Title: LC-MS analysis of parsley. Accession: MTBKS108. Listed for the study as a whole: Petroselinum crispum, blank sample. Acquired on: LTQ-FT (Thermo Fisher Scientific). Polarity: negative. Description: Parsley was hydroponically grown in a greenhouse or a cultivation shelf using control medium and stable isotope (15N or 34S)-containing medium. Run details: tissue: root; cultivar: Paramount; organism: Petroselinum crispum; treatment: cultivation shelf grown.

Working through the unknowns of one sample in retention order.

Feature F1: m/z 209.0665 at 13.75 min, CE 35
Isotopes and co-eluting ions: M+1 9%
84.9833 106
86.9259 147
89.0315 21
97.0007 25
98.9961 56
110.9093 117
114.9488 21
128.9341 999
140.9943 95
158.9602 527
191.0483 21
Composition C7H13O7-; not identified further. A better scan would help confirm this. Much of the strong signal is not assigned to this ion.

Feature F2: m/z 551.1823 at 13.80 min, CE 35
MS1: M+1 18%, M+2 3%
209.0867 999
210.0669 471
Tentative composition C19H35O18-. This ion alone may not settle the call. Much of the strong signal is not assigned to this ion.

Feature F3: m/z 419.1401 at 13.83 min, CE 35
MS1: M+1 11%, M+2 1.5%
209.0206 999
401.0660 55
Tentative composition C14H27O14-. This ion alone may not settle the call. Much of the strong signal is not assigned to this ion.

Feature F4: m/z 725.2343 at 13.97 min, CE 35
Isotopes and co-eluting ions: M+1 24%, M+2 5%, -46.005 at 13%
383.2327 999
Tentative composition C26H45O23-. A better scan would help confirm this. Much of the strong signal is not assigned to this ion.

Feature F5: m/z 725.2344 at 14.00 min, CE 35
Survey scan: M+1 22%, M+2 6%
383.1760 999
Tentative composition C26H45O23-. A better scan would help confirm this. Much of the strong signal is not assigned to this ion.

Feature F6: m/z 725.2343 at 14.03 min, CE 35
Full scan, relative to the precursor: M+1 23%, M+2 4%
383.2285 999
Tentative composition C26H45O23-. A better scan would help confirm this.

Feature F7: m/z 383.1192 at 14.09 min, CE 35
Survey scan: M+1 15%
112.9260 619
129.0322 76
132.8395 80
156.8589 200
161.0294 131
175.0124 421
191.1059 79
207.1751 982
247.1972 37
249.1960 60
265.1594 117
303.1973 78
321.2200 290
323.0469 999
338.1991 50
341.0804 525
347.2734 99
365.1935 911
Tentative composition C14H23O12-. This ion alone may not settle the call. Much of the strong signal is not assigned to this ion.

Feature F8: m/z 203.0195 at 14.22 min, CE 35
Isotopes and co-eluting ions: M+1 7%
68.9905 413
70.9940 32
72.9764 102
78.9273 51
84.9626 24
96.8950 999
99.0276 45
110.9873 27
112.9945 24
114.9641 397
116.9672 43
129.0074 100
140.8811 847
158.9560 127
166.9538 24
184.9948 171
Likely inorganic or metal-containing ion.

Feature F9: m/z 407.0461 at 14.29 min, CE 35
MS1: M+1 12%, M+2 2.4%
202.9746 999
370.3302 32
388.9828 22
Likely inorganic or metal-containing ion.

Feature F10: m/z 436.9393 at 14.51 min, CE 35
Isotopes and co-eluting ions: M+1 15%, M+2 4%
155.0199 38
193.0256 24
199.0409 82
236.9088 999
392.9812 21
Likely inorganic or metal-containing ion.

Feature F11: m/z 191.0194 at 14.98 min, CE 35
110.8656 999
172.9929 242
Likely inorganic or metal-containing ion. A better scan would help confirm this. The spectrum may be mixed.

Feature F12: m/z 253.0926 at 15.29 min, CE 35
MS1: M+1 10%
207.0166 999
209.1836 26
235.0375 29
Tentative composition C9H17O8-. Much of the strong signal is not assigned to this ion.

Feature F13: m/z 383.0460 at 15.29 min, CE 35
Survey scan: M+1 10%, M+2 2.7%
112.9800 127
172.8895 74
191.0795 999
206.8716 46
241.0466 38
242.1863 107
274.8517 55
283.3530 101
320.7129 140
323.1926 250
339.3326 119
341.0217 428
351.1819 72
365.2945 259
Tentative composition C12H15O14-. This ion alone may not settle the call. Much of the strong signal is not assigned to this ion.

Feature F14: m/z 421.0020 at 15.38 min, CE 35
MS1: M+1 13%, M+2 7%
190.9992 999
Likely inorganic or metal-containing ion. A better scan would help confirm this.

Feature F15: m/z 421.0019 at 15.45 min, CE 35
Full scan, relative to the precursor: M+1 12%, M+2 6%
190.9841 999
Likely inorganic or metal-containing ion. A better scan would help confirm this.

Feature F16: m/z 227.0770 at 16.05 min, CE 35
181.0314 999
Composition C7H15O8-; not identified further. This ion alone may not settle the call. Much of the strong signal is not assigned to this ion. The spectrum may be mixed.

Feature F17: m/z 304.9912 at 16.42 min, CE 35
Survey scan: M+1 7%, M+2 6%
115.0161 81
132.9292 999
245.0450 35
Likely inorganic or metal-containing ion.

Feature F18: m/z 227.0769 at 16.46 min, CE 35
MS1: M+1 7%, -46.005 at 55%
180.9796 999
Tentative composition C7H15O8-. This ion alone may not settle the call. Much of the strong signal is not assigned to this ion.

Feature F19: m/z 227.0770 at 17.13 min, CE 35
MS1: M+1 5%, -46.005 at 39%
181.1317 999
Tentative composition C7H15O8-. This ion alone may not settle the call. Much of the strong signal is not assigned to this ion.

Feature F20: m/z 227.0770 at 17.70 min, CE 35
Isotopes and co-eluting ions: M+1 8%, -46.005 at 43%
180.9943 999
Composition C7H15O8-; not identified further. This ion alone may not settle the call. Much of the strong signal is not assigned to this ion.

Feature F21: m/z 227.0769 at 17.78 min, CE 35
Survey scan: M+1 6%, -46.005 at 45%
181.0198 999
Composition C7H15O8-; not identified further. This ion alone may not settle the call. Much of the strong signal is not assigned to this ion.

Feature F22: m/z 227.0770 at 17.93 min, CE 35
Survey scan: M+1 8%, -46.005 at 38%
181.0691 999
Composition C7H15O8-; not identified further. This ion alone may not settle the call.

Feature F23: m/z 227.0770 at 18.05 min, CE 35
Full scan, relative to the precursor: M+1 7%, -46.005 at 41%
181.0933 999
Tentative composition C7H15O8-. This ion alone may not settle the call. Much of the strong signal is not assigned to this ion.

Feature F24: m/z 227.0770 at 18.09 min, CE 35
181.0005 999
Tentative composition C7H15O8-. This ion alone may not settle the call. Much of the strong signal is not assigned to this ion. The spectrum may be mixed.

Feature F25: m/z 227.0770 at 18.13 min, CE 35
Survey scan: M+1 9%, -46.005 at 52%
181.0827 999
Tentative composition C7H15O8-. This ion alone may not settle the call. Much of the strong signal is not assigned to this ion.
